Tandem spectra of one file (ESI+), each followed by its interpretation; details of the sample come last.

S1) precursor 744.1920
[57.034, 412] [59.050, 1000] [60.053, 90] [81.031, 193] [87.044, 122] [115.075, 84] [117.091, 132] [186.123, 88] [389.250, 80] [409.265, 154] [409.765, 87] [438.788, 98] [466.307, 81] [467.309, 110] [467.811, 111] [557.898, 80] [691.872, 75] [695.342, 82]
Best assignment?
Small ions: 117.091 C6H13O2+, 115.075 C6H11O2+, 87.044 C4H7O2+, 59.050 C3H7O+, 57.034 C3H5O+. Retention 10.5 min.

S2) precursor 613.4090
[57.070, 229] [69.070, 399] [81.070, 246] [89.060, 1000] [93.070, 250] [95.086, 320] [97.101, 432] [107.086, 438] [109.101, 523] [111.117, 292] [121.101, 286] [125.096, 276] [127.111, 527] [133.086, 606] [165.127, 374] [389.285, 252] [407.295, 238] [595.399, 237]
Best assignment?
Precursor loses H2O to 595.399. Small ions: 165.127 C11H17O+, 133.086 C6H13O3+, 127.111 C8H15O+, 125.096 C8H13O+, 121.101 C9H13+, 111.117 C8H15+, 109.101 C8H13+, 107.086 C8H11+, 97.101 C7H13+, 95.086 C7H11+, 93.070 C7H9+, 89.060 C4H9O2+, 81.070 C6H9+, 69.070 C5H9+, 57.070 C4H9+. Retention 6.8 min.

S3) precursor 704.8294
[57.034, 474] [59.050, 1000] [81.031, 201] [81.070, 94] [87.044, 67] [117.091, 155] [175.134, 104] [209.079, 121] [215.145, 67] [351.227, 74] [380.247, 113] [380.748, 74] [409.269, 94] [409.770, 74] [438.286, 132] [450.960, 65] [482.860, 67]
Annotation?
Small ions: 117.091 C6H13O2+, 87.044 C4H7O2+, 81.070 C6H9+, 59.050 C3H7O+, 57.034 C3H5O+. Retention 9.0 min.

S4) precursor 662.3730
[83.086, 292][C6H11+] [97.101, 149][C7H13+] [107.085, 122][C8H11+] [111.080, 129][C7H11O+] [125.096, 314][C8H13O+] [153.127, 110][C10H17O+] [163.112, 149][C11H15O+] [175.097, 211][C8H15O4+] [181.122, 123][C11H17O2+] [189.113, 276][C9H17O4+] [191.106, 126][C12H15O2+] [213.112, 459][C11H17O4+] [227.127, 1000][C12H19O4+] [383.206, 202][C20H31O7+] [401.217, 258][C20H33O8+] [439.232, 231][C23H35O8+] [453.248, 177][C24H37O8+] [457.240, 130]
Which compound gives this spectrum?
Best ion formula, uncertain: C32H56NO13+. Estimated probability 0.78. Retention 5.5 min.

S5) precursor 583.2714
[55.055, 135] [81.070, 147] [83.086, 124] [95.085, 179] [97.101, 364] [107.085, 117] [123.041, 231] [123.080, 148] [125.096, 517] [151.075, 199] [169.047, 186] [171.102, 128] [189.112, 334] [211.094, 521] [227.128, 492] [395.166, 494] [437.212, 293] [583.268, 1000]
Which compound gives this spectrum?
Small ions: 171.102 C9H15O3+, 125.096 C8H13O+, 123.080 C8H11O+, 107.085 C8H11+, 97.101 C7H13+, 95.085 C7H11+, 83.086 C6H11+, 81.070 C6H9+, 55.055 C4H7+. Retention 5.1 min.

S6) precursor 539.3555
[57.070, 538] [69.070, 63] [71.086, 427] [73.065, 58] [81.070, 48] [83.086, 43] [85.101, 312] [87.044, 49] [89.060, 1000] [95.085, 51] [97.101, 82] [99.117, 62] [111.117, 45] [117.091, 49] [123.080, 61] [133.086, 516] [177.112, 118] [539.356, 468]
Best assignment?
Small ions: 133.086 C6H13O3+, 123.080 C8H11O+, 99.117 C7H15+, 97.101 C7H13+, 95.085 C7H11+, 89.060 C4H9O2+, 85.101 C6H13+, 73.065 C4H9O+, 71.086 C5H11+, 69.070 C5H9+, 57.070 C4H9+. Candidate ion formulas, none certain: C28H52NaO8+, score 0.11. Retention 6.7 min.

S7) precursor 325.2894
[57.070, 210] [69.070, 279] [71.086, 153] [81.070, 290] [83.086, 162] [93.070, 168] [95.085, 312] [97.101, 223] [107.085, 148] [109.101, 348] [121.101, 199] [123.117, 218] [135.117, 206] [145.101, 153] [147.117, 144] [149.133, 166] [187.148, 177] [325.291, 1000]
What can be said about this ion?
Candidate ion formulas, none certain: C24H37+, score 0.80. Under C24H37+: fragments: 187.148 C14H19+, 149.133 C11H17+, 147.117 C11H15+, 145.101 C11H13+, 135.117 C10H15+, 123.117 C9H15+, 121.101 C9H13+, 109.101 C8H13+, 107.085 C8H11+, 97.101 C7H13+, 95.085 C7H11+, 93.070 C7H9+, 83.086 C6H11+, 81.070 C6H9+, 71.086 C5H11+, 69.070 C5H9+, 57.070 C4H9+. Retention 8.0 min.

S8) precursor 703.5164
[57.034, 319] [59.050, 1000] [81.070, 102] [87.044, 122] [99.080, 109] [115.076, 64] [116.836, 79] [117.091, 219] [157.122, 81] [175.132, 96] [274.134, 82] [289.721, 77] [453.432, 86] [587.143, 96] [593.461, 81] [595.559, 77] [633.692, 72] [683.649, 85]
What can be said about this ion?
Small ions: 157.122 C9H17O2+, 117.091 C6H13O2+, 115.076 C6H11O2+, 99.080 C6H11O+, 87.044 C4H7O2+, 81.070 C6H9+, 59.050 C3H7O+, 57.034 C3H5O+. Retention 8.6 min.

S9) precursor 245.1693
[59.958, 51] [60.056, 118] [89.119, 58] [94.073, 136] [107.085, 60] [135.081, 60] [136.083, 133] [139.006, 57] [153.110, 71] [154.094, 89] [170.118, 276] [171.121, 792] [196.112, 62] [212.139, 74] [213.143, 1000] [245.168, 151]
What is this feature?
Precursor loses CH4O to 213.143. Retention 1.5 min.

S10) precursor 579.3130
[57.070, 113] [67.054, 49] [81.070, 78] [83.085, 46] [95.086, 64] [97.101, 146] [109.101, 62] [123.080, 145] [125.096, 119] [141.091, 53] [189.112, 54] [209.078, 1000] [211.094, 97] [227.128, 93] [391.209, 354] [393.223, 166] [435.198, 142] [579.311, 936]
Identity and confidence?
Small ions: 141.091 C8H13O2+, 125.096 C8H13O+, 123.080 C8H11O+, 109.101 C8H13+, 97.101 C7H13+, 95.086 C7H11+, 81.070 C6H9+, 57.070 C4H9+. Candidate ion formulas, none certain: C29H48NaO10+, score 0.21. Retention 6.7 min.

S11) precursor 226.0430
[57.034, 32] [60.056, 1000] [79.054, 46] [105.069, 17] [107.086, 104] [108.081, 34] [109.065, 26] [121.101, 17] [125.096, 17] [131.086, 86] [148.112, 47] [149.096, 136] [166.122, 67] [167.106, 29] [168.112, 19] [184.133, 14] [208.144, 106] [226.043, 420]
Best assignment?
Not annotated. Retention 1.8 min.

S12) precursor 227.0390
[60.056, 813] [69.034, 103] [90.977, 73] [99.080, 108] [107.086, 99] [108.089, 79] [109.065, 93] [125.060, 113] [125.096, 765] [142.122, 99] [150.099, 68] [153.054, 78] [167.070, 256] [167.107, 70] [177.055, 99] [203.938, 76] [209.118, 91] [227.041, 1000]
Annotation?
Small ions: 167.070 C9H11O3+, 125.060 C7H9O2+, 109.065 C7H9O+, 107.086 C8H11+, 69.034 C4H5O+. Retention 1.8 min.

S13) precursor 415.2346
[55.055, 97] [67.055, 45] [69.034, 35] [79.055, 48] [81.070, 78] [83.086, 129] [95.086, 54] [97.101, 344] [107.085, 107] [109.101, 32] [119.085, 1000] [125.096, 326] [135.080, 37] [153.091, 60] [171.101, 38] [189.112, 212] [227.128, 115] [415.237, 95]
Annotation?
Small ions: 153.091 C9H13O2+, 125.096 C8H13O+, 119.085 C9H11+, 107.085 C8H11+, 97.101 C7H13+, 95.086 C7H11+, 83.086 C6H11+, 81.070 C6H9+, 55.055 C4H7+. Retention 7.6 min.

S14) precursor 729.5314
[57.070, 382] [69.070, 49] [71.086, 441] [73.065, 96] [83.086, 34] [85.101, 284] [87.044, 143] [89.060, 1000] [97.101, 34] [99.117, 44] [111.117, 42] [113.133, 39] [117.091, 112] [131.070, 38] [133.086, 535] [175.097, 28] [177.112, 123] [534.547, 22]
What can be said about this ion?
Small ions: 133.086 C6H13O3+, 117.091 C6H13O2+, 89.060 C4H9O2+, 87.044 C4H7O2+, 85.101 C6H13+, 73.065 C4H9O+, 71.086 C5H11+, 57.070 C4H9+. Retention 7.1 min.

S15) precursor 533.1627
[125.021, 28][C4H6NaO3+] [189.052, 100][C9H10NaO3+] [205.047, 40][C9H10NaO4+] [220.071, 231][C10H13NaO4+•] [221.078, 150][C10H14NaO4+] [289.991, 36][C9H6O11+•] [292.975, 34][C6H6NaO12+] [335.073, 114][C14H16NaO8+] [533.162, 1000][precursor]
Annotation?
Likely formula C24H30O12 ([M+Na]+, ion C24H30NaO12+). Estimated probability 0.87. Retention 3.0 min.

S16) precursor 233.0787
[67.055, 72][C5H7+] [76.985, 56] [81.070, 70][C6H9+] [93.070, 136][C7H9+] [95.085, 101][C7H11+] [102.131, 52] [107.085, 88][C8H11+] [121.101, 130][C9H13+] [131.085, 94][C10H11+] [133.101, 83] [135.117, 115] [159.117, 229] [173.133, 92] [177.091, 67] [187.149, 71] [202.834, 48] [215.143, 95] [233.078, 1000][precursor]
What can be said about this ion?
Best ion formula, uncertain: C11H14NaO4+. This spectrum alone may not be enough to confirm it. Estimated probability 0.72. Retention 8.0 min.

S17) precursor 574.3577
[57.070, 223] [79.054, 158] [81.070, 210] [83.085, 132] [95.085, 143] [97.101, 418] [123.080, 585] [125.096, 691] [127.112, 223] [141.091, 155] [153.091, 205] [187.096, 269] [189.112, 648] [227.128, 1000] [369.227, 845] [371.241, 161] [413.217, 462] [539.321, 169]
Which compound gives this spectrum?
Precursor loses H2O + NH3 to 539.321. Candidate ion formulas, none certain: C29H52NO10+, score 0.69. Under C29H52NO10+: fragments: 539.321 C29H47O9+, 413.217 C21H33O8+, 371.241 C20H35O6+, 369.227 C20H33O6+, 227.128 C12H19O4+, 189.112 C9H17O4+, 187.096 C9H15O4+, 153.091 C9H13O2+, 141.091 C8H13O2+, 127.112 C8H15O+, 125.096 C8H13O+, 123.080 C8H11O+, 97.101 C7H13+, 95.085 C7H11+, 83.085 C6H11+, 81.070 C6H9+, 79.054 C6H7+, 57.070 C4H9+. Retention 6.8 min.

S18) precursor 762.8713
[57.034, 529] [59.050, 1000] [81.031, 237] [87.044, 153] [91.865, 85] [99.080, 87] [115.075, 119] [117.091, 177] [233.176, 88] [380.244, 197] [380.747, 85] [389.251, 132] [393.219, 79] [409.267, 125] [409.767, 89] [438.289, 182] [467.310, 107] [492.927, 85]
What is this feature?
Small ions: 117.091 C6H13O2+, 115.075 C6H11O2+, 99.080 C6H11O+, 87.044 C4H7O2+, 59.050 C3H7O+. Retention 11.1 min.

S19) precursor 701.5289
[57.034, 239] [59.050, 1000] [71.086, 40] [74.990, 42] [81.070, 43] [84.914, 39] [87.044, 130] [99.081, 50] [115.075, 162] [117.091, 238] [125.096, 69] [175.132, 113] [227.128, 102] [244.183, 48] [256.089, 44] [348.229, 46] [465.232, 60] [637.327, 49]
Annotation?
Small ions: 125.096 C8H13O+, 117.091 C6H13O2+, 115.075 C6H11O2+, 99.081 C6H11O+, 87.044 C4H7O2+, 59.050 C3H7O+, 57.034 C3H5O+. Retention 9.0 min.

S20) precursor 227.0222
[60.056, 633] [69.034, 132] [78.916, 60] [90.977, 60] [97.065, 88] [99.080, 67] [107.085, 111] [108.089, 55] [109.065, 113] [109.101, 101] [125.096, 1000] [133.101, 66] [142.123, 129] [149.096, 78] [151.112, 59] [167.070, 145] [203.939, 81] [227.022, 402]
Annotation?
Small ions: 69.034 C4H5O+. Retention 1.8 min.

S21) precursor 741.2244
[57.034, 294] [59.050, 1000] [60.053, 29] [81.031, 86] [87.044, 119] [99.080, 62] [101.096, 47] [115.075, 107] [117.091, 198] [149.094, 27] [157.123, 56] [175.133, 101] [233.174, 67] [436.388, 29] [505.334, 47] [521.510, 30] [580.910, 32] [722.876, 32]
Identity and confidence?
Candidate ion formulas, none certain: C33H41O19+, score 0.71. Top candidate: [M+H]+ of C33H40O19. Under C33H41O19+: peaks explained: 233.174 C12H25O4+, 175.133 C9H19O3+, 157.123 C9H17O2+, 117.091 C6H13O2+, 115.075 C6H11O2+, 101.096 C6H13O+, 99.080 C6H11O+, 87.044 C4H7O2+, 59.050 C3H7O+, 57.034 C3H5O+. Retention 10.3 min.

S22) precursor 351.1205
[55.055, 28][C4H7+] [67.054, 36][C5H7+] [69.070, 27][C5H9+] [71.086, 101][C5H11+] [79.054, 35][C6H7+] [81.070, 72][C6H9+] [91.054, 27][C7H7+] [93.070, 38][C7H9+] [95.086, 62][C7H11+] [99.080, 76][C6H11O+] [107.086, 48][C8H11+] [109.065, 36][C7H9O+] [109.101, 30][C8H13+] [121.101, 43][C9H13+] [133.101, 26][C10H13+] [151.112, 50][C10H15O+] [155.070, 36][C8H11O3+] [351.120, 1000][precursor]
What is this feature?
Likely formula C19H20O5 ([M+Na]+, ion C19H20NaO5+). This ion alone may not settle the call. Estimated probability 0.79. Retention 6.2 min.

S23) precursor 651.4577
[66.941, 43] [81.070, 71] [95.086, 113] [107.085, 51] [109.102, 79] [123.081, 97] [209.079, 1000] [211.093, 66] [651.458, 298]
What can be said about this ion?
Small ions: 123.081 C8H11O+, 109.102 C8H13+, 107.085 C8H11+, 95.086 C7H11+, 81.070 C6H9+. Retention 8.3 min.

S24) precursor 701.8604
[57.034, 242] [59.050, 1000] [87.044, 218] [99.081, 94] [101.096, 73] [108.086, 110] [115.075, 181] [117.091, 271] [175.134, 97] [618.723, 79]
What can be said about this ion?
Small ions: 117.091 C6H13O2+, 115.075 C6H11O2+, 101.096 C6H13O+, 99.081 C6H11O+, 87.044 C4H7O2+, 59.050 C3H7O+, 57.034 C3H5O+. Retention 9.2 min.

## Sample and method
Source given for the study: environmental samples
Acquired on: Q Exactive
Study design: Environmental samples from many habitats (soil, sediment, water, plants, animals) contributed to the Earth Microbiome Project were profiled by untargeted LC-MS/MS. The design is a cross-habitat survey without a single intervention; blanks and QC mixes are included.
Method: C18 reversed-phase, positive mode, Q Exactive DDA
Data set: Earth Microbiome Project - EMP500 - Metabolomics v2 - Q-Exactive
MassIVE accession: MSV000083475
